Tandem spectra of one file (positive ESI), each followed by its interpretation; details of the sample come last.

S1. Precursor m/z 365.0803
Intense, 25-100%: 319.075 [C15H15N2O4S+], 268.028 [C11H10NO5S+]
Moderate, 5-25%: 365.081 [precursor], 130.050 [C5H8NO3+], 120.081 [C8H10N+]
Faint, 0-5%: 166.086 [C9H12NO2+], 262.156
Assignment: Ion formula probably C16H17N2O6S+. This ion alone may not settle the call. RT = 674 s

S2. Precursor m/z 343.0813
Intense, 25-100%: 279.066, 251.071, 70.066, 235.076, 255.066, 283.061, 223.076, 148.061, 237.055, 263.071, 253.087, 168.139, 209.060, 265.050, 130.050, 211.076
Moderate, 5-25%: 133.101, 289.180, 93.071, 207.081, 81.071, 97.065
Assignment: Neutral losses: C2H4O2 to 283.061, CH2O2 + H2O to 279.066. Fragments with one fitting formula: 133.101 C10H13+, 130.050 C5H8NO3+, 97.065 C6H9O+, 93.071 C7H9+, 81.071 C6H9+, 70.066 C4H8N+. Candidate ion formulas, none certain: C10H19N2O9S+ (96% of fragment height). RT = 674 s

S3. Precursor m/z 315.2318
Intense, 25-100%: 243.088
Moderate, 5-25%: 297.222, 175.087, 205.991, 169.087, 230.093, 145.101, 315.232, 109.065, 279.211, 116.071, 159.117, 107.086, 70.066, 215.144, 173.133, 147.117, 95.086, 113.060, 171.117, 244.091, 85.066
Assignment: Composition C21H31O2+; not identified further. Much of the strong signal is not assigned to this ion. RT = 674 s

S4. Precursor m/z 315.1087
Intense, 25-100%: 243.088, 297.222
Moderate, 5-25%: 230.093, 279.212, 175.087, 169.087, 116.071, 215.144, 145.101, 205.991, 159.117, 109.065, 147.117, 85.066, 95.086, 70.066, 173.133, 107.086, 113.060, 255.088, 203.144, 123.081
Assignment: Fragments with one fitting formula: 147.117 C11H15+, 145.101 C11H13+, 116.071 C5H10NO2+, 109.065 C7H9O+, 107.086 C8H11+, 95.086 C7H11+, 85.066 C5H9O+, 70.066 C4H8N+. RT = 674 s

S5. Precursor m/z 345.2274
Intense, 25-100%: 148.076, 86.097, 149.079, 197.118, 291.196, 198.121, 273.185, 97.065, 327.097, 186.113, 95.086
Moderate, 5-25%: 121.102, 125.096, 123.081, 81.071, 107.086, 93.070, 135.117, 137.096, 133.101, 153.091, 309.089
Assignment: Neutral losses: 3 H2O to 291.196. Fragments with one fitting formula: 135.117 C10H15+, 133.101 C10H13+, 121.102 C9H13+, 107.086 C8H11+, 97.065 C6H9O+, 95.086 C7H11+, 93.070 C7H9+, 86.097 C5H12N+, 81.071 C6H9+. RT = 676 s

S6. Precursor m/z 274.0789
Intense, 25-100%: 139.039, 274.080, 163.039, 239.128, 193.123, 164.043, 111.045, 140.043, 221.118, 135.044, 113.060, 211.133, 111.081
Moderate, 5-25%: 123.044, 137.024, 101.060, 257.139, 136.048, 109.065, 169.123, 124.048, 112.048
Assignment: Fragments with one fitting formula: 111.081 C7H11O+, 111.045 C6H7O2+, 109.065 C7H9O+, 101.060 C5H9O2+. RT = 676 s

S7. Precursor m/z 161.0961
Intense, 25-100%: 161.096 [precursor]
Moderate, 5-25%: 118.066, 143.086 [C11H11+], 105.070 [C8H9+], 133.065 [C9H9O+], 133.101 [C10H13+], 133.029, 69.071 [C5H9+], 119.086 [C9H11+]
Faint, 0-5%: 128.062 [C10H8+•], 105.034 [C7H5O+], 83.086, 91.055 [C7H7+], 117.070 [C9H9+], 144.045, 101.060, 55.055 [C4H7+], 97.102, 146.073 [C10H10O+•], 125.060, 87.045, 134.060
Assignment: Ion formula probably C11H13O+. RT = 679 s

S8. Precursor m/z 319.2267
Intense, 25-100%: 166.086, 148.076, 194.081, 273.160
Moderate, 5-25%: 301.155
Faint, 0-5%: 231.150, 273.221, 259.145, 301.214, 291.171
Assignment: Composition C20H31O3+; not identified further. A better scan would help confirm this. Much of the strong signal is not assigned to this ion. RT = 679 s

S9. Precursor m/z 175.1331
Intense, 25-100%: 133.101, 119.086, 69.071 [C5H9+], 81.071 [C6H9+], 139.112 [C9H15O+], 121.102 [C9H13+], 95.086 [C7H11+]
Moderate, 5-25%: 93.070 [C7H9+], 97.102 [C7H13+], 105.070 [C8H9+], 111.117 [C8H15+], 97.065 [C6H9O+], 147.117, 79.055 [C6H7+], 55.055 [C4H7+], 107.086 [C8H11+], 67.055 [C5H7+]
Faint, 0-5%: 83.050 [C5H7O+], 83.086
Assignment: Likely formula C9H18O3 ([M+H]+, ion C9H19O3+). RT = 680 s.
Structure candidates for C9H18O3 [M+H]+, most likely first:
- 9-Hydroxynonanoic acid, O=C(O)CCCCCCCCO (11%)
- Nonanoic acid, 3-hydroxy-, (S)-, CCCCCCC(O)CC(=O)O (4%)
- none of these (85%)

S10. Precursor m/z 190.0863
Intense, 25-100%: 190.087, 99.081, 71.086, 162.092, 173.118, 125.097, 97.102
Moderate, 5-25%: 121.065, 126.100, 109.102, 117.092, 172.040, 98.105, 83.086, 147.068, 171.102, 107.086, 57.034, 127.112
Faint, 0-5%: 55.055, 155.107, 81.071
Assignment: Composition C11H12NO2+; not identified further. A better scan would help confirm this. RT = 681 s

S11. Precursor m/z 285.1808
Intense, 25-100%: 116.071 [C5H10NO2+], 70.066 [C4H8N+], 168.139 [C10H18NO+]
Moderate, 5-25%: 196.134 [C11H18NO2+], 170.118 [C9H16NO2+], 121.065 [C8H9O+], 221.118 [C13H17O3+], 142.123 [C8H16NO+], 123.081 [C8H11O+], 81.071 [C6H9+], 231.139, 97.065 [C6H9O+], 121.102 [C9H13+], 187.108 [C8H15N2O3+]
Faint, 0-5%: 95.086 [C7H11+], 203.108 [C13H15O2+], 249.113, 249.186, 175.112 [C12H15O+], 231.103, 109.102, 107.086
Assignment: Likely formula C14H24N2O4 ([M+H]+, ion C14H25N2O4+). Likely class: Carboxylic acids and derivatives. RT = 682 s

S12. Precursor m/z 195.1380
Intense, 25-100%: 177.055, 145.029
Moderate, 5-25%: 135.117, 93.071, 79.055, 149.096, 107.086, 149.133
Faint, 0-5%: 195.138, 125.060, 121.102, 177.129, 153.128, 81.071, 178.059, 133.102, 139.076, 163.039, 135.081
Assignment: Composition C12H19O2+; not identified further. Much of the strong signal is not assigned to this ion. RT = 683 s

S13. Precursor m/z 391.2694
Intense, 25-100%: 137.060 [C8H9O2+], 327.123, 219.066, 149.024 [C8H5O3+], 109.065 [C7H9O+], 95.050 [C6H7O+], 123.117 [C9H15+], 109.102 [C8H13+]
Moderate, 5-25%: 285.113, 81.071 [C6H9+], 337.108, 121.102 [C9H13+], 95.086 [C7H11+], 191.071 [C11H11O3+], 116.071, 135.081 [C9H11O+], 203.071, 309.113, 107.086 [C8H11+], 139.112 [C9H15O+], 135.117 [C10H15+], 165.092 [C10H13O2+]
Assignment: Ion formula probably C20H39O7+. This ion alone may not settle the call. RT = 683 s

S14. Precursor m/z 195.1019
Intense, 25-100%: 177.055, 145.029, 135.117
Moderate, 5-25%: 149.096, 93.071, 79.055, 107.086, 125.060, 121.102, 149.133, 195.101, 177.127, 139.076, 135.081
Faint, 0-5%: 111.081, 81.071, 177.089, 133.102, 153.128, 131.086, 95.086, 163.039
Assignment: Likely formula C11H14O3 ([M+H]+, ion C11H15O3+). Much of the strong signal is not assigned to this ion. RT = 684 s

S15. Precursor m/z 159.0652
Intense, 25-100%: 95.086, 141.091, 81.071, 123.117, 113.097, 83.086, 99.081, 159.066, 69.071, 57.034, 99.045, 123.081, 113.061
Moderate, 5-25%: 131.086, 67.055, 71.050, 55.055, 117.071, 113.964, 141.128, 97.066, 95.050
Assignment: Likely formula C7H10O4 ([M+H]+, ion C7H11O4+). RT = 684 s

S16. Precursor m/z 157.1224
Intense, 25-100%: 69.071 [C5H9+], 93.071 [C7H9+], 139.112 [C9H15O+], 121.102 [C9H13+], 81.071 [C6H9+], 97.102 [C7H13+], 97.065 [C6H9O+], 95.086 [C7H11+]
Moderate, 5-25%: 55.055 [C4H7+], 111.081 [C7H11O+], 111.117 [C8H15+], 79.055 [C6H7+], 67.055 [C5H7+], 83.050 [C5H7O+], 83.086 [C6H11+], 139.076, 57.034 [C3H5O+], 95.050 [C6H7O+], 71.050 [C4H7O+], 57.071 [C4H9+]
Faint, 0-5%: 157.122 [precursor], 99.081 [C6H11O+]
Assignment: Tentatively Delta-nonalactone, CCCCC1CCCC(=O)O1 or a related isomer (C9H16O2, [M+H]+). Likely class: Lactones. RT = 685 s.
Structure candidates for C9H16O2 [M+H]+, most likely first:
- Delta-nonalactone, CCCCC1CCCC(=O)O1 (14%)
- -Nonanolactone, CCCCCC1CCC(=O)O1 (14%)
- 3-Methyl-4-octanolide, CCCCC1OC(=O)CC1C (5%)
- 4-Hydroxynonenal, CCCCCC(O)C=CC=O (3%)
- none of these (64%)

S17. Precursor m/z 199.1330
Intense, 25-100%: 121.102 [C9H13+], 145.102 [C11H13+], 95.086 [C7H11+], 139.076 [C8H11O2+], 135.117 [C10H15+], 81.071 [C6H9+], 107.086 [C8H11+], 163.112 [C11H15O+], 69.071 [C5H9+], 93.071 [C7H9+], 181.123 [C11H17O2+], 139.112 [C9H15O+], 111.045 [C6H7O2+], 135.081 [C9H11O+], 153.128 [C10H17O+], 111.081 [C7H11O+], 123.081 [C8H11O+], 97.065 [C6H9O+], 154.123
Moderate, 5-25%: 69.034 [C4H5O+], 111.117 [C8H15+], 99.045 [C5H7O2+]
Assignment: Likely formula C11H18O3 ([M+H]+, ion C11H19O3+). RT = 685 s

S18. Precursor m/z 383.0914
Intense, 25-100%: 236.038 [C11H10NO3S+], 365.081 [C16H17N2O6S+], 282.044 [C12H12NO5S+]
Moderate, 5-25%: 337.086 [C15H17N2O5S+], 212.038 [C9H10NO3S+], 102.056 [C4H8NO2+], 293.060 [C13H13N2O4S+], 346.209, 264.033 [C12H10NO4S+], 175.112 [C12H15O+], 176.116, 194.126, 319.075 [C15H15N2O4S+], 364.219, 383.092 [precursor]
Faint, 0-5%: 190.032 [C10H8NOS+], 193.123 [C12H17O2+], 238.054, 74.061, 293.096
Assignment: Likely formula C16H18N2O7S ([M+H]+, ion C16H19N2O7S+). Likely class: Carboxylic acids and derivatives. RT = 688 s

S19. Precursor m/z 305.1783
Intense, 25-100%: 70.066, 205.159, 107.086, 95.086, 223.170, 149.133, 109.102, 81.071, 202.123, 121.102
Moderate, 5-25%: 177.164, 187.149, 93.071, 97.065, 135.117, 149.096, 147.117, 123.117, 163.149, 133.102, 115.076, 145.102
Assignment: Fragments with one fitting formula: 163.149 C12H19+, 149.133 C11H17+, 147.117 C11H15+, 145.102 C11H13+, 135.117 C10H15+, 133.102 C10H13+, 123.117 C9H15+, 121.102 C9H13+, 115.076 C6H11O2+, 109.102 C8H13+, 107.086 C8H11+, 97.065 C6H9O+, 95.086 C7H11+, 93.071 C7H9+, 81.071 C6H9+, 70.066 C4H8N+. Candidate ion formulas, none certain: C18H26ClN2+ (86% of fragment height). RT = 689 s

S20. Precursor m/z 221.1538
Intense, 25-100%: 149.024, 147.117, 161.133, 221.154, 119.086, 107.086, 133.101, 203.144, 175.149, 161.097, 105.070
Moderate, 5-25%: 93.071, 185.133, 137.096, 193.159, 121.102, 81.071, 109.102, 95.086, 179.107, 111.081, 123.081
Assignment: Neutral losses: H2O to 203.144, 2 H2O to 185.133, CH2O2 to 175.149, C2H4O2 to 161.133. Fragments with one fitting formula: 161.133 C12H17+, 147.117 C11H15+, 133.101 C10H13+, 121.102 C9H13+, 119.086 C9H11+, 111.081 C7H11O+, 109.102 C8H13+, 107.086 C8H11+, 105.070 C8H9+, 95.086 C7H11+, 93.071 C7H9+, 81.071 C6H9+. RT = 690 s

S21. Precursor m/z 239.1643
Intense, 25-100%: 149.024, 179.107 [C11H15O2+], 121.102 [C9H13+], 95.086 [C7H11+], 123.081 [C8H11O+], 161.096 [C11H13O+], 81.071 [C6H9+], 109.102 [C8H13+], 107.086 [C8H11+], 133.101 [C10H13+], 121.065 [C8H9O+], 175.148 [C13H19+], 93.070 [C7H9+], 119.086 [C9H11+], 221.154 [C14H21O2+], 161.133 [C12H17+], 163.076, 97.102 [C7H13+], 175.112 [C12H15O+], 147.117 [C11H15+], 105.070 [C8H9+], 109.065 [C7H9O+]
Assignment: Likely formula C14H22O3 ([M+H]+, ion C14H23O3+). RT = 690 s

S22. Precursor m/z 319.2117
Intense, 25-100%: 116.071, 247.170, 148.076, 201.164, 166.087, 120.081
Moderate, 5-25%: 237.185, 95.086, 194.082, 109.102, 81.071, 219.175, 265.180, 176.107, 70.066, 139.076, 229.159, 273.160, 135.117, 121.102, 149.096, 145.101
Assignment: Neutral losses: 3 H2O to 265.180. Fragments with one fitting formula: 120.081 C8H10N+, 116.071 C5H10NO2+, 109.102 C8H13+, 95.086 C7H11+, 81.071 C6H9+, 70.066 C4H8N+. RT = 692 s

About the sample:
Sample origin: Mus musculus
Mass spectrometer: Q-Exactive
Study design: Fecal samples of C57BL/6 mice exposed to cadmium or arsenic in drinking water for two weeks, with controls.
Time: 2 weeks exposure
Medium: drinking water
Strain: C57BL/6
Material: feces
Method: nanoLC Q-Exactive positive DDA
Study: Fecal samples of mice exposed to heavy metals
